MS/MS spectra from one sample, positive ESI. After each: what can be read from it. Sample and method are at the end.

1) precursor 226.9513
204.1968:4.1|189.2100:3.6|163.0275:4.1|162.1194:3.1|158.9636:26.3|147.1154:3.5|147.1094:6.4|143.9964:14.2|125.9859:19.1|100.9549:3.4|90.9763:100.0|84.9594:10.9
Likely inorganic or metal-containing ion. It comes off at 48 s.

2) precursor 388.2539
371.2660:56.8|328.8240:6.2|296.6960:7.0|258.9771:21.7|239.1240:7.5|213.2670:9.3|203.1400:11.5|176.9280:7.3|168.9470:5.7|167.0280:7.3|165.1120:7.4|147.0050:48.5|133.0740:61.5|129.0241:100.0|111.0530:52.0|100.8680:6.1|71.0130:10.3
Low-mass fragments fit 165.1120 C7H17O4+, 71.0130 C3H3O2+. Formula: undetermined. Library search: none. It comes off at 63 s.

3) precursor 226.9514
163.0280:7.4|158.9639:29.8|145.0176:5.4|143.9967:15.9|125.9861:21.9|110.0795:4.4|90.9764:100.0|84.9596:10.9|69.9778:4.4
Likely inorganic or metal-containing ion. It comes off at 63 s.

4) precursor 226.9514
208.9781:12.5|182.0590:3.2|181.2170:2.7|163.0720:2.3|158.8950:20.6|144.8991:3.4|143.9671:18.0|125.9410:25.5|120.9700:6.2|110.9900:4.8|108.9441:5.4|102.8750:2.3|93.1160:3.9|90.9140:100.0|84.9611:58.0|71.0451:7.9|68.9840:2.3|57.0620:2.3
Likely inorganic or metal-containing ion. It comes off at 71 s.

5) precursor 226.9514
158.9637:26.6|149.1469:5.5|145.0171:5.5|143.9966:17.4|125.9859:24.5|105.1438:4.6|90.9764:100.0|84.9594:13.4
Likely inorganic or metal-containing ion. It comes off at 67 s.

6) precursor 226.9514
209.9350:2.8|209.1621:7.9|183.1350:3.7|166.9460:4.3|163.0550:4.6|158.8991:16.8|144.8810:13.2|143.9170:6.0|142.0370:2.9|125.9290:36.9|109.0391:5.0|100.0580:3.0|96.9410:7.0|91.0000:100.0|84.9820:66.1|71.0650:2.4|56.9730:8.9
Probably not a sample metabolite as such: salt cluster ion, C3HO4F3Na3+. A better scan would help confirm this. It comes off at 66 s.

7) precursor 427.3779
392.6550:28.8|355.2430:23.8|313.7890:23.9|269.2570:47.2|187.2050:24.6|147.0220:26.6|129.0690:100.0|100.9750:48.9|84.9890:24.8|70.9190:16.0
Ion formula probably C26H51O4+. It comes off at 65 s.

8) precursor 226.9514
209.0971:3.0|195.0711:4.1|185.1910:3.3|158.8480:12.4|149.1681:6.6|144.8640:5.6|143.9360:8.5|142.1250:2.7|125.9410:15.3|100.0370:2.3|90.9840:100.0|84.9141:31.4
Likely inorganic or metal-containing ion. It comes off at 62 s.

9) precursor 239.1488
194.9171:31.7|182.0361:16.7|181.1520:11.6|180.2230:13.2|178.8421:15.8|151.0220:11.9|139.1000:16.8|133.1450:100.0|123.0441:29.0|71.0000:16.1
Low-mass fragments fit 133.1450 C5H17N4+. Formula: undetermined. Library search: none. It comes off at 52 s.

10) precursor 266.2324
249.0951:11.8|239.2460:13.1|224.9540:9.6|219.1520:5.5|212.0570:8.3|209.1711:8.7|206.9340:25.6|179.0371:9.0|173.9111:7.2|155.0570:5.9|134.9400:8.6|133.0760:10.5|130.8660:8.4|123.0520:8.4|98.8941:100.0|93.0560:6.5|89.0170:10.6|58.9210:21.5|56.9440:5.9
Ion formula probably C13H32NO4+. Another ion of the same compound would help confirm this. Some main peaks are unassigned, so the spectrum may be mixed. It comes off at 51 s.

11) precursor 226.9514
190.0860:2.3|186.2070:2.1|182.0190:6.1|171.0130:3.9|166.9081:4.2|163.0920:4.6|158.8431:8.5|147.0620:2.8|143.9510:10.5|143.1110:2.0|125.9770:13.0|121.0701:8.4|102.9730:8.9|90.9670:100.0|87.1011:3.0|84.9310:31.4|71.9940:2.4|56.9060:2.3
Probably not a sample metabolite as such: salt cluster ion, C3HO4F3Na3+. A better scan would help confirm this. It comes off at 58 s.

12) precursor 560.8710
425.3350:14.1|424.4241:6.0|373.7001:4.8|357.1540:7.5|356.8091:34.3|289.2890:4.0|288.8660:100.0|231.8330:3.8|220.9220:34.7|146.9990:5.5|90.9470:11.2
Likely inorganic or metal-containing ion. It comes off at 53 s.

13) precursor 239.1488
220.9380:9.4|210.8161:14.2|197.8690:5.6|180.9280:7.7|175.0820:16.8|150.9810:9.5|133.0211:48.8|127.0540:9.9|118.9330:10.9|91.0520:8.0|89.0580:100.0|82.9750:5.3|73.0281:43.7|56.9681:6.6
Formula: undetermined. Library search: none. It comes off at 66 s.

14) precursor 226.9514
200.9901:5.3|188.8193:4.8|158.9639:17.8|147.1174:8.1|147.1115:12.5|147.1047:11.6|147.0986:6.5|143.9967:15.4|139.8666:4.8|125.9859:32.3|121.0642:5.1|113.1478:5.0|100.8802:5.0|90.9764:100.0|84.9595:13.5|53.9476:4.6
Probably not a sample metabolite as such: salt cluster ion, C3HO4F3Na3+. A better scan would help confirm this. It comes off at 71 s.

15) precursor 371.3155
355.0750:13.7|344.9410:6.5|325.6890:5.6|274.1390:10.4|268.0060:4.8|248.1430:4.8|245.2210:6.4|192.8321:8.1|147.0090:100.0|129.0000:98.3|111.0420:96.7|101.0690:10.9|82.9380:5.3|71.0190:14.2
Ion formula probably C22H43O4+. Another ion of the same compound would help confirm this. Some main peaks are unassigned, so the spectrum may be mixed. It comes off at 63 s.

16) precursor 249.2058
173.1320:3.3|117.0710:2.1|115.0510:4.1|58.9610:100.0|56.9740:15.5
Composition C13H29O4+; not identified further. A better scan would help confirm this. Some main peaks are unassigned, so the spectrum may be mixed. It comes off at 58 s.

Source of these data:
Organism: Komagataella phaffii
MS platform: Orbitrap ID-X
Sample: material: yeast cells; method: reverse phase, positive mode, MSn (MS3) on Orbitrap ID-X
Project: Komagataella phaffii lipids RP IDX
Tags: yeast, RP, lipids
